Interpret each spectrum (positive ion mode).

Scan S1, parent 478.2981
380.3315:100[C27H42N+ (H2O4S lost)] 478.2981:54[precursor] 104.1072:35[C5H14NO+] 381.3349:33 398.3423:33[C27H44NO+ (SO3 lost)] 382.3471:21[C27H44N+ (O4S lost)] 399.3450:11 184.0738:9 125.0965:7[C8H13O+] 109.1014:6[C8H13+]
Tentative composition C27H44NO4S+. Confidence 0.63. Elutes at 224 s.

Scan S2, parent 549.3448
300.1834:100[C18H24N2O2+•] 299.1757:42[C18H23N2O2+] 89.0598:25 301.1884:23 549.3449:14[precursor] 73.0287:12[C3H5O2+] 133.0862:11 424.2598:9[C25H34N3O3+] 425.2665:8 87.0442:6[C4H7O2+]
Likely formula C32H44N4O4 ([M+H]+, ion C32H45N4O4+). Class: Tetrapyrroles and derivatives. This scan alone may not settle the call. Confidence 0.86. Elutes at 224 s.

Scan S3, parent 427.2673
427.2671:100[precursor] 304.1181:11 59.0497:8[C3H7O+] 180.1024:6 107.0859:4[C8H11+] 93.0701:3[C7H9+] 246.0764:3 99.0442:3[C5H7O2+] 121.1016:3[C9H13+] 95.0493:3[C6H7O+]
Tentative composition C21H40NaO7+. Another ion of the same compound would help confirm this. Confidence 0.80. Elutes at 225 s.

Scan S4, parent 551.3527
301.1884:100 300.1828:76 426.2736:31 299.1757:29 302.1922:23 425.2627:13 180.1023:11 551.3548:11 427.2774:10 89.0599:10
Fragments with one fitting formula: 89.0599 C4H9O2+. Elutes at 225 s.

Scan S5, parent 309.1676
309.1674:100[precursor] 141.0702:81[C11H9+] 142.0735:14 119.0858:8[C9H11+] 109.1014:5[C8H13+] 107.0856:5[C8H11+] 123.0807:5[C8H11O+] 291.1951:4 95.0856:4[C7H11+] 121.1015:4[C9H13+]
Likely formula C15H26O5 ([M+Na]+, ion C15H26NaO5+). This scan alone may not settle the call. Confidence 0.75. Elutes at 226 s.

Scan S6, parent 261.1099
261.1099:100[precursor] 122.0968:11 90.9767:7 95.0857:5[C7H11+] 101.0598:5[C5H9O2+] 121.1014:5[C9H13+] 81.0700:5[C6H9+] 149.0962:5[C10H13O+] 97.0649:4[C6H9O+] 99.0443:4[C5H7O2+]
Likely formula C13H18O4 ([M+Na]+, ion C13H18NaO4+). Another ion of the same compound would help confirm this. Confidence 0.84. Elutes at 227 s.

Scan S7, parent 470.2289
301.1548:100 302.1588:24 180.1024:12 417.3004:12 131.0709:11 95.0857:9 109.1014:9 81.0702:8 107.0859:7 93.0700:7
Fragments with one fitting formula: 131.0709 C6H11O3+, 109.1014 C8H13+, 107.0859 C8H11+, 95.0857 C7H11+, 93.0700 C7H9+, 81.0702 C6H9+. Candidate ion formulas, none certain: C25H32N3O6+, score 0.45. Elutes at 227 s.

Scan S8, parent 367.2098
367.2095:100[precursor] 215.0580:21 101.0597:20[C5H9O2+] 216.0614:13 95.0855:9[C7H11+] 99.0441:8[C5H7O2+] 180.1021:8 121.1013:8[C9H13+] 119.0856:7[C9H11+] 91.8913:7
Tentative composition C18H32NaO6+. This scan alone may not settle the call. Confidence 0.71. Elutes at 228 s.

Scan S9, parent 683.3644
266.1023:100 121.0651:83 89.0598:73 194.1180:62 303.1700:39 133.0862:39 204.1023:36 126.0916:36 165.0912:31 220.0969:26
Fragments with one fitting formula: 133.0862 C6H13O3+, 126.0916 C7H12NO+, 121.0651 C8H9O+, 89.0598 C4H9O2+. Often a marker: 133.0862 (polyethylene glycol unit), 89.0598 (polyethylene glycol unit); isomers are possible. Elutes at 228 s.

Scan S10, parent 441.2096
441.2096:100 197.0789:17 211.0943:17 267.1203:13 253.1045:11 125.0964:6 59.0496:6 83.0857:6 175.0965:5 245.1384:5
Fragments with one fitting formula: 125.0964 C8H13O+, 83.0857 C6H11+, 59.0496 C3H7O+. Elutes at 229 s.

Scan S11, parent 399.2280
168.1021:100[C9H14NO2+] 293.1862:36[C16H25N2O3+] 107.0493:28[C7H7O+] 150.0915:14[C9H12NO+] 275.1754:13[C16H23N2O2+] 108.0809:13[C7H10N+] 274.1442:12[C16H20NO3+] 169.1055:8 294.1896:6 125.0965:5[C8H13O+]
Likely formula C23H30N2O4 ([M+H]+, ion C23H31N2O4+). Confidence 0.83. Elutes at 229 s.

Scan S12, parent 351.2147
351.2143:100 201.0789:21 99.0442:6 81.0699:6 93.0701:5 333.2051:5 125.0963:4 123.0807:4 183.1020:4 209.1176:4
Precursor loses H2O to 333.2051. Fragments with one fitting formula: 125.0963 C8H13O+, 123.0807 C8H11O+, 99.0442 C5H7O2+, 93.0701 C7H9+, 81.0699 C6H9+. Elutes at 230 s.

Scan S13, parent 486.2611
486.2602:100[precursor] 361.1760:68[C19H25N2O5+] 182.0815:38[C9H12NO3+] 180.1022:33[C10H14NO2+] 346.1523:30[C18H22N2O5+•] 140.1073:22[C8H14NO+] 83.0857:18[C6H11+] 126.0917:18[C7H12NO+] 345.1446:17[C18H21N2O5+] 301.1549:14[C17H21N2O3+]
Likely formula C26H35N3O6 ([M+H]+, ion C26H36N3O6+). Confidence 0.75. Elutes at 231 s.

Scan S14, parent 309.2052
141.0702:100[C11H9+] 157.0650:46[C11H9O+] 173.0601:45 93.0700:28[C7H9+] 142.0735:23 119.0858:16[C9H11+] 309.2044:14[precursor] 121.1014:11[C9H13+] 158.0683:10 79.0545:10[C6H7+]
Tentative composition C18H29O4+. This scan alone may not settle the call. Confidence 0.86. Elutes at 231 s.

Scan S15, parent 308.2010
157.0650:100[C11H9O+] 173.0812:39 163.1330:22 89.0598:15 141.0702:14[C11H9+] 158.0683:12 155.0704:10 308.2013:8[precursor] 145.1226:8 111.0443:7
Tentative composition C21H26NO+. Confidence 0.81. Elutes at 233 s.

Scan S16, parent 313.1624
313.1624:100[precursor] 128.1437:10 149.0600:2[C9H9O2+] 109.1014:2[C8H13+] 185.1152:2[C8H18NaO3+] 81.0701:2[C6H9+] 95.0856:2[C7H11+] 67.0547:1[C5H7+] 121.1013:1[C9H13+] 107.0858:1[C8H11+]
Likely formula C14H26O6 ([M+Na]+, ion C14H26NaO6+). Another ion of the same compound would help confirm this. Confidence 0.93. Elutes at 234 s.

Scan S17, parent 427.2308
427.2301:100[precursor] 59.0496:38[C3H7O+] 326.1831:30 95.0856:26[C7H11+] 107.0857:24[C8H11+] 93.0700:23[C7H9+] 81.0701:20[C6H9+] 99.0442:18[C5H7O2+] 121.1015:17[C9H13+] 105.0701:17[C8H9+]
Tentative composition C20H36NaO8+. This scan alone may not settle the call. Confidence 0.73. Elutes at 235 s.

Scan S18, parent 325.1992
325.1987:100[precursor] 303.0891:57 93.0700:51[C7H9+] 166.1229:44 187.0756:28 285.0780:26 95.0856:25[C7H11+] 267.0684:25 173.0599:24 123.0806:21[C8H11O+]
Likely formula C16H30O5 ([M+Na]+, ion C16H30NaO5+). Another ion of the same compound would help confirm this. Confidence 0.82. Elutes at 236 s.

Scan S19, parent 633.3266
315.1682:100[C16H24N2NaO3+] 297.1578:14[C16H22N2NaO2+] 316.1711:14 180.1021:7[C10H14NO2+] 148.0735:7[C7H11NNaO+] 107.0855:6[C8H11+] 105.0701:5[C8H9+] 451.1189:5 547.7148:5 303.6872:4
Likely formula C33H46N4O7 ([M+Na]+, ion C33H46N4NaO7+). Class: Tetrapyrroles and derivatives. Another ion of the same compound would help confirm this. Confidence 0.78. Elutes at 237 s.

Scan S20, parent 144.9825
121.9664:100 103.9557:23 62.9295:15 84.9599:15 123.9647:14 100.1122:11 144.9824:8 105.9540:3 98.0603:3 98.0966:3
Reads as inorganic or metal-containing ion. Confidence 0.80. Elutes at 238 s.

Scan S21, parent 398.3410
398.3420:100[precursor] 81.0701:15[C6H9+] 125.0965:14[C8H13O+] 70.0654:14[C4H8N+] 345.1701:13 363.3011:12 327.1599:12 168.1021:12 95.0856:12[C7H11+] 91.8916:11
Tentative composition C27H44NO+. This scan alone may not settle the call. Confidence 0.72. Elutes at 238 s.
Ranked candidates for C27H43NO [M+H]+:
  Solanidine, CC1CCC2C(C)C3C(CC4C5CC=C6CC(O)CCC6(C)C5CCC43C)N2C1 (0.33)
  CC(CCCC(C)(C)N)C1CCC2C3C=CC4=CC(=O)CCC4(C)C3CCC12C (0.05)
  not listed (0.62)

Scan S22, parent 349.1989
349.1987:100[precursor] 173.1175:26[C9H17O3+] 155.1067:17[C9H15O2+] 109.1014:12[C8H13+] 67.0546:10[C5H7+] 81.0701:10[C6H9+] 141.0701:9[C11H9+] 277.2165:9 261.1465:9[C14H22NaO3+ (C4H8O2 lost)] 95.0856:8[C7H11+]
Tentative composition C18H30NaO5+. Confidence 0.67. Elutes at 239 s.

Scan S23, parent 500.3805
59.0496:100[C3H7O+] 117.0912:36[C6H13O2+] 175.1330:12[C9H19O3+] 57.0340:7[C3H5O+] 115.0756:4[C6H11O2+] 233.1750:4[C12H25O4+] 60.0530:3 99.0442:3 99.0807:2
[M+NH4]+ of C24H50O9, probably PPG (8), CC(O)COC(C)COC(C)COC(C)COC(C)COC(C)COC(C)COC(C)CO. Class: Organooxygen compounds. Confidence 0.71. Elutes at 239 s.
Ranked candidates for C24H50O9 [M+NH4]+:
  PPG (8), CC(O)COC(C)COC(C)COC(C)COC(C)COC(C)COC(C)COC(C)CO (0.71)
  CC(O)COC(C)COC(C)COC(C)COCC(C)OCC(C)OCC(C)OCC(C)O (0.06)
  not listed (0.23)

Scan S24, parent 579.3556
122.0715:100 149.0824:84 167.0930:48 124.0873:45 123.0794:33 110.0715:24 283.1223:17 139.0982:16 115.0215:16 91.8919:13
Fragments with one fitting formula: 167.0930 C7H11N4O+, 149.0824 C7H9N4+, 139.0982 C6H11N4+, 124.0873 C6H10N3+, 122.0715 C6H8N3+, 110.0715 C5H8N3+. Often a marker: 110.0715 (histidine immonium); isomers are possible. Elutes at 240 s.

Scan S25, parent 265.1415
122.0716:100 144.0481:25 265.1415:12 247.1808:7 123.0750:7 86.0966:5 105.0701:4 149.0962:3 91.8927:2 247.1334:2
The ion is C13H22NaO4+. Another ion of the same compound would help confirm this. Elutes at 241 s.

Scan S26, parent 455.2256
455.2254:100[precursor] 211.0945:31[C9H16NaO4+] 267.1201:25[C12H20NaO5+] 125.0964:16[C8H13O+] 95.0856:8[C7H11+] 81.0701:8[C6H9+] 107.0857:8[C8H11+] 189.1126:8[C9H17O4+] 97.1013:7[C7H13+] 245.1387:7[C12H21O5+]
Tentative composition C21H36NaO9+. Elutes at 241 s.

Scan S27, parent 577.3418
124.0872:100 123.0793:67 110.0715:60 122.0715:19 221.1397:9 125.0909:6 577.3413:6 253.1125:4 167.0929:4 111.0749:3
Fragments with one fitting formula: 124.0872 C6H10N3+, 122.0715 C6H8N3+, 110.0715 C5H8N3+. Often a marker: 110.0715 (histidine immonium); isomers are possible. Candidate ion formulas, none certain: C30H49N4O5S+, score 0.17. Elutes at 246 s.

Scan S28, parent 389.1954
149.0236:100[C8H5O3+] 93.0699:23[C7H9+] 95.0857:21[C7H11+] 167.0339:19[C8H7O4+] 275.2012:15[C18H27O2+] 71.0860:15[C5H11+] 121.1017:14[C9H13+] 107.0859:13[C8H11+] 99.0443:13[C5H7O2+] 57.0705:12[C4H9+]
Tentative composition C20H30NaO6+. This scan alone may not settle the call. Confidence 0.52. Elutes at 247 s.

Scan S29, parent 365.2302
365.2301:100[precursor] 107.0857:2[C8H11+] 119.0858:1[C9H11+] 125.0964:1[C8H13O+] 313.1797:1 109.1013:1[C8H13+] 69.0702:1[C5H9+] 137.0966:1[C9H13O+] 121.1013:1[C9H13+] 122.1491:1
Tentative composition C19H34NaO5+. Another ion of the same compound would help confirm this. Confidence 0.66. Elutes at 248 s.

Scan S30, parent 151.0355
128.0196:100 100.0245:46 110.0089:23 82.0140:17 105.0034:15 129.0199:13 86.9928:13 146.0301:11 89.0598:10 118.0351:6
Probably not a sample metabolite as such: magnesium adduct ion, MgC5H7N2O2+. Confidence 0.79. Elutes at 248 s.

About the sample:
Organism: Homo sapiens
Instrument: Q Exactive
Study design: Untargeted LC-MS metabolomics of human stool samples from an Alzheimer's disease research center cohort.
Material: stool
Study: U19 Stanford ADRC Samples
